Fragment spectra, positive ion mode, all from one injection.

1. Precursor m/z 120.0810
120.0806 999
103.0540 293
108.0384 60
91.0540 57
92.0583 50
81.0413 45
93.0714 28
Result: The ion is C8H10N+. A better scan would help confirm this. It comes off at 32 s.
Peak assignments: 120.0806 C8H10N+ (precursor); 103.0540 C8H7+; 91.0540 C7H7+

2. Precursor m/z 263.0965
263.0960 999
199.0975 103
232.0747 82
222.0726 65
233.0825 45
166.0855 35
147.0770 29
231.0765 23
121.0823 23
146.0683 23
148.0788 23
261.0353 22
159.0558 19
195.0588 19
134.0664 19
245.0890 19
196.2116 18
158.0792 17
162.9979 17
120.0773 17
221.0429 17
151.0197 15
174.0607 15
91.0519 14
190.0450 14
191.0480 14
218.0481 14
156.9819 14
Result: Best ion formula, uncertain: C12H15N4OS+. A better scan would help confirm this. It comes off at 33 s.

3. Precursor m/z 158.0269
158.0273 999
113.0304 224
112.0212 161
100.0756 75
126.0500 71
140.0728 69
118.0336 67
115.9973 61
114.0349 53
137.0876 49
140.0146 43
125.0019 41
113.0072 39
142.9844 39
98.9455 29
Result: Likely formula C6H7NO2S ([M+H]+, ion C6H8NO2S+). It comes off at 36 s.

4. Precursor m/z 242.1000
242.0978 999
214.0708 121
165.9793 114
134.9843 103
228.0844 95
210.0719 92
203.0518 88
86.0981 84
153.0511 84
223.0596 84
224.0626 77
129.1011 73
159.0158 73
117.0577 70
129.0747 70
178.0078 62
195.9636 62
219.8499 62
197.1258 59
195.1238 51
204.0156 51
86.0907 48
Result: The ion is C9H17NNaO5+. Another ion of the same compound would help confirm this. It comes off at 36 s.

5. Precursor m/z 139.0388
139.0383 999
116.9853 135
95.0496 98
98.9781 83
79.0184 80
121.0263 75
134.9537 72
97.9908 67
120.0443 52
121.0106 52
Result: Likely formula C7H6O3 ([M+H]+, ion C7H7O3+). It comes off at 71 s.

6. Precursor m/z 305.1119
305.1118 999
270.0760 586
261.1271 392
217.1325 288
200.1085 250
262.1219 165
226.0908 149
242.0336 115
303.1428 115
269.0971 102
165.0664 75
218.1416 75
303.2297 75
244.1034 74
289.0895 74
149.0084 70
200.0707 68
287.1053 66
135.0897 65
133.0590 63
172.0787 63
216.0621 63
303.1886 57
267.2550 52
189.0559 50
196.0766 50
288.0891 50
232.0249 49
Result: Best ion formula, uncertain: C15H17N2O5+. A better scan would help confirm this. It comes off at 97 s.

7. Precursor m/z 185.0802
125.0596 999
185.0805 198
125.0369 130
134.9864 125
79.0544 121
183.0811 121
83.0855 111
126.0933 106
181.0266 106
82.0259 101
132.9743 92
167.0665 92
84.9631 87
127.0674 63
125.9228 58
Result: Best ion formula, uncertain: C9H13O4+. It comes off at 105 s.
Peak assignments: 185.0805 C9H13O4+ (precursor); 125.0596 C7H9O2+; 83.0855 C6H11+; 79.0544 C6H7+

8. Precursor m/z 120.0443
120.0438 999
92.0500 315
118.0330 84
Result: Likely formula C7H5NO ([M+H]+, ion C7H6NO+). It comes off at 108 s.
Possible structures for C7H5NO [M+H]+ (probability): 2-Hydroxybenzonitrile, N#Cc1ccccc1O 7%; 4-Hydroxybenzonitrile, N#Cc1ccc(O)cc1 4%; Anthranil, c1ccc2nocc2c1 3%; Benzisoxazole, c1ccc2oncc2c1 3%; not listed 83%
Peak assignments: 120.0438 C7H6NO+ (precursor); 92.0500 C6H6N+

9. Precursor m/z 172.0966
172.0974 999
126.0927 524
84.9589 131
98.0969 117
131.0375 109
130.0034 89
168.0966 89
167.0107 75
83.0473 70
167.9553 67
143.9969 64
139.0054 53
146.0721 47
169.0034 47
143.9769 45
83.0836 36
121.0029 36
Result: Likely formula C8H13NO3 ([M+H]+, ion C8H14NO3+). It comes off at 121 s.

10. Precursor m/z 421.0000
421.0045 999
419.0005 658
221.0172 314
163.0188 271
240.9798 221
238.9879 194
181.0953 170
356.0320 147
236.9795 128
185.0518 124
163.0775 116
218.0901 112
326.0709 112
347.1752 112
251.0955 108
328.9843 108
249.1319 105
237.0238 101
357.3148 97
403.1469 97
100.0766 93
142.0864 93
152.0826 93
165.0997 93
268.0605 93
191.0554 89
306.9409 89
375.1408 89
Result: Small ions: 142.0864 C7H12NO2+. It comes off at 139 s.

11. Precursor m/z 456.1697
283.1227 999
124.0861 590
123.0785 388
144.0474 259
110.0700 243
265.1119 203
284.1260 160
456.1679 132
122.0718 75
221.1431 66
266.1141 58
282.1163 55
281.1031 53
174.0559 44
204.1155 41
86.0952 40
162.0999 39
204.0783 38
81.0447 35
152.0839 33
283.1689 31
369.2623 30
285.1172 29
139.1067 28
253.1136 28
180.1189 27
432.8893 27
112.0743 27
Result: Candidate ion formulas, none certain: C22H26N5O4S+ (100% of fragment height). Small ions: 124.0861 C6H10N3+. It comes off at 145 s.

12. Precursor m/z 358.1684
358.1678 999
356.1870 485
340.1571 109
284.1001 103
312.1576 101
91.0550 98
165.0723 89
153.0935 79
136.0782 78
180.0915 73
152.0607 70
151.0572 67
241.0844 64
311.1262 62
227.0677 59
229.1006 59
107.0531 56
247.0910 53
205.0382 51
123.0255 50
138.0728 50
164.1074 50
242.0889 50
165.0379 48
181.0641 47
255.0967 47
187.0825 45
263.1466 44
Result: Precursor loses H2O to 340.1571. Small ions: 164.1074 C10H14NO+. It comes off at 146 s.

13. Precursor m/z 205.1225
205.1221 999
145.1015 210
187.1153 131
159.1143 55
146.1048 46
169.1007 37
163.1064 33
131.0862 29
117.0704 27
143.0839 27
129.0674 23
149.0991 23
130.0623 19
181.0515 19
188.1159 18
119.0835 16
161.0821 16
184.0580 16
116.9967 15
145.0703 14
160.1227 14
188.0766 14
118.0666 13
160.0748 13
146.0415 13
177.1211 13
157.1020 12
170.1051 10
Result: Likely formula C13H16O2 ([M+H]+, ion C13H17O2+). It comes off at 151 s.

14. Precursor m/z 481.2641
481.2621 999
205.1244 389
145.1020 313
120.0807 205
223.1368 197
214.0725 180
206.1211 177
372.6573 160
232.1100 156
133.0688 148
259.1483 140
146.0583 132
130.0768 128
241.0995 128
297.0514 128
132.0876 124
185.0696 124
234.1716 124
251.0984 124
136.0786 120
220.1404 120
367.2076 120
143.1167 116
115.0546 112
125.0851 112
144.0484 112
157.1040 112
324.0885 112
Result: Small ions: 120.0807 C8H10N+, 115.0546 C9H7+. Possible markers: 120.0807 (phenylalanine immonium). It comes off at 151 s.

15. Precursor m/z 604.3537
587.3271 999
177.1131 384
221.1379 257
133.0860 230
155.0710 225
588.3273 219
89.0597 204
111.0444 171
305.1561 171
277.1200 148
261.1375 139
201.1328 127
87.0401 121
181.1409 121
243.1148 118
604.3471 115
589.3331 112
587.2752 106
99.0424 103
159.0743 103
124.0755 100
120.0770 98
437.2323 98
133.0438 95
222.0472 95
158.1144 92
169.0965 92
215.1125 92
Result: The ion is C26H54NO14+. A better scan would help confirm this. It comes off at 153 s.
Peak assignments: 604.3471 C26H54NO14+ (precursor); 587.3271 C26H51O14+; 277.1200 C19H17O2+; 243.1148 C19H15+; 221.1379 C10H21O5+; 177.1131 C11H15NO+•; 133.0860 C6H13O3+; 111.0444 C6H7O2+; 89.0597 C4H9O2+

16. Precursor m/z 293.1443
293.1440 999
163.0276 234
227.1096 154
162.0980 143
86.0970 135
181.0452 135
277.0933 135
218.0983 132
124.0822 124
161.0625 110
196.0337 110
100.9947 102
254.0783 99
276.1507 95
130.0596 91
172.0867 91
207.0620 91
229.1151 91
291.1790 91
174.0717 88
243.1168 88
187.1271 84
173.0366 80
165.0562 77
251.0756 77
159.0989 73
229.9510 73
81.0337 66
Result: Small ions: 86.0970 C5H12N+, 81.0337 C5H5O+. Possible markers: 86.0970 (leucine or isoleucine immonium). It comes off at 154 s.

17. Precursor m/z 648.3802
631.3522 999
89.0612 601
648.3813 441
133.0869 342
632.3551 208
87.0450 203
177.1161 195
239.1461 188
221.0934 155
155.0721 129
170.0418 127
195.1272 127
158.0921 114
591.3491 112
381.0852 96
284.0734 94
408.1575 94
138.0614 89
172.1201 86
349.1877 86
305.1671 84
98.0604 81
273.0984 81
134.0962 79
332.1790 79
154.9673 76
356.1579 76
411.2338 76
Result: The ion is C28H58NO15+. A better scan would help confirm this. It comes off at 155 s.

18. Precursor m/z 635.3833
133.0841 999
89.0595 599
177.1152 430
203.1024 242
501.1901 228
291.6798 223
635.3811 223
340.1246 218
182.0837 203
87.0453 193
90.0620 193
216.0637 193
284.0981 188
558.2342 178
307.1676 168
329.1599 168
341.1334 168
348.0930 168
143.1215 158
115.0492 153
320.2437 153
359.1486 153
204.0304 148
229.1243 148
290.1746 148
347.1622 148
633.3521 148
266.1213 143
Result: The ion is C28H59O15+. A better scan would help confirm this. Some main peaks are unassigned, so the spectrum may be mixed. It comes off at 157 s.

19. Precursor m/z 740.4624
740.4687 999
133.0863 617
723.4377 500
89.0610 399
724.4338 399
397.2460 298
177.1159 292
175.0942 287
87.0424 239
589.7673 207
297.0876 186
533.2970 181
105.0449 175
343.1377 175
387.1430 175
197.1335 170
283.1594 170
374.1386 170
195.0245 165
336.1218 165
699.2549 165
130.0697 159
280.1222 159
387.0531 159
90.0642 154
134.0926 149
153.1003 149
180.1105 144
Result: Small ions: 133.0863 C6H13O3+. Possible markers: 133.0863 (polyethylene glycol unit). It comes off at 160 s.

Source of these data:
Source: Homo sapiens
MS platform: maXis
Material: feces
Extract: methanol-water (1:1)
Clinical group: healthy
Method: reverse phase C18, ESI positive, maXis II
Title: twin study
Keywords: fecal, NAFLD, twins
